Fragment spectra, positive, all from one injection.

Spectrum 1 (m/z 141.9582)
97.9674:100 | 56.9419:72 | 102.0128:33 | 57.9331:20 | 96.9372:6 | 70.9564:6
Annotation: Reads as inorganic or metal-containing ion. Estimated probability 0.80. Retention time: 17 s.

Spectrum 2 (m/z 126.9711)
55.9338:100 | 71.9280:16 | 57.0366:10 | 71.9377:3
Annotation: Reads as inorganic or metal-containing ion. Estimated probability 0.80. Retention time: 16 s.

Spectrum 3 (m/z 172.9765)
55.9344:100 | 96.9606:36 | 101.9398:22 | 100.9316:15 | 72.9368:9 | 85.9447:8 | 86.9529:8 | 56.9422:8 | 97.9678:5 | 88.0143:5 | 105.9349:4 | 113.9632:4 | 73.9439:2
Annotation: Reads as inorganic or metal-containing ion. Estimated probability 0.80. Retention time: 15 s.

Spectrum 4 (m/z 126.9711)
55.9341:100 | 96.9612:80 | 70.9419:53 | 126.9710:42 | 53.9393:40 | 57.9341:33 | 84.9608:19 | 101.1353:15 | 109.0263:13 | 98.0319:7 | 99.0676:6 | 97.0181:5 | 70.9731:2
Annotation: Reads as inorganic or metal-containing ion. Estimated probability 0.80. Retention time: 14 s.

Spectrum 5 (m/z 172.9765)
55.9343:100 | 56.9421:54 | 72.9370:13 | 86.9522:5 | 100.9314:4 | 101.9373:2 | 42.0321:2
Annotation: Reads as inorganic or metal-containing ion. Estimated probability 0.80. Retention time: 16 s.

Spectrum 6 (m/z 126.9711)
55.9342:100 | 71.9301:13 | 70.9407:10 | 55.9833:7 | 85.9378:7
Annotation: Reads as inorganic or metal-containing ion. Estimated probability 0.80. Retention time: 15 s.

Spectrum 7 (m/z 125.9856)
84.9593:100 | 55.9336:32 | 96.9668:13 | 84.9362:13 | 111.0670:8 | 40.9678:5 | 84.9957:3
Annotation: Reads as inorganic or metal-containing ion. Estimated probability 0.80. Retention time: 16 s.

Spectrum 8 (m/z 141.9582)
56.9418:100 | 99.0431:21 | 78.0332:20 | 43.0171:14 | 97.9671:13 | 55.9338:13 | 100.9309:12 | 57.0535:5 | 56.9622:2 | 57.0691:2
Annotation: Reads as inorganic or metal-containing ion. Estimated probability 0.80. Retention time: 17 s.

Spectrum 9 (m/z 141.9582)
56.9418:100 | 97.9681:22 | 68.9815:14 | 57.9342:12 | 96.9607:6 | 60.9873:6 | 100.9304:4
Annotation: Reads as inorganic or metal-containing ion. Estimated probability 0.80. Retention time: 13 s.

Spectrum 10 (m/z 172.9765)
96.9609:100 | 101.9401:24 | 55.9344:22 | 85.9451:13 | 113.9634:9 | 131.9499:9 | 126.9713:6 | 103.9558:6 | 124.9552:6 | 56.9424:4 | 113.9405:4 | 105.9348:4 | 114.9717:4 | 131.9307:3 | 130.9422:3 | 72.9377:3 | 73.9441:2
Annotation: Reads as inorganic or metal-containing ion. Estimated probability 0.80. Retention time: 18 s.

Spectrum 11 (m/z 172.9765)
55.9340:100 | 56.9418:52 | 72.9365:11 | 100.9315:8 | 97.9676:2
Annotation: Reads as inorganic or metal-containing ion. Estimated probability 0.80. Retention time: 14 s.

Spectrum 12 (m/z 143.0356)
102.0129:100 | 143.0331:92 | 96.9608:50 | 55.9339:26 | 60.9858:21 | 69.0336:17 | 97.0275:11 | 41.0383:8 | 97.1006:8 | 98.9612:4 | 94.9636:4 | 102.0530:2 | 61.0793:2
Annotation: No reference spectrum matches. No formula scored well. Small ions: 69.0336 C4H5O+, 41.0383 C3H5+. Retention time: 13 s.

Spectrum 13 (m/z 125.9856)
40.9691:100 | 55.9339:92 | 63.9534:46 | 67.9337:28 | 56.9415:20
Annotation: Reads as inorganic or metal-containing ion. Estimated probability 0.80. Retention time: 16 s.

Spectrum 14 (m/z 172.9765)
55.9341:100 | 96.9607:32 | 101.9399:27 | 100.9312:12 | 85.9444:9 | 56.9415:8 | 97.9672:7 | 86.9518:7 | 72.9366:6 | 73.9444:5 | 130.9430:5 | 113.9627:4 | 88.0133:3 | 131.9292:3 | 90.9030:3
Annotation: Reads as inorganic or metal-containing ion. Estimated probability 0.80. Retention time: 14 s.

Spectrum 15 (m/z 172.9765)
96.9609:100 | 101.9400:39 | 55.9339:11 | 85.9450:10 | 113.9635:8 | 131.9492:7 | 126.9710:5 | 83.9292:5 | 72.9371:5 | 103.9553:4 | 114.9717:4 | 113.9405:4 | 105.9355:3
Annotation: Reads as inorganic or metal-containing ion. Estimated probability 0.80. Retention time: 15 s.

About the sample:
Source: Aspergillus section Flavi
Acquired on: Agilent Quadrupole Time-of-Flight LC/MS
This injection: medium: Czapek yeast agar (CYA); material: agar culture plugs; time: 7 days; extract: isopropanol:ethyl acetate (1:3) with 1% formic acid
Project: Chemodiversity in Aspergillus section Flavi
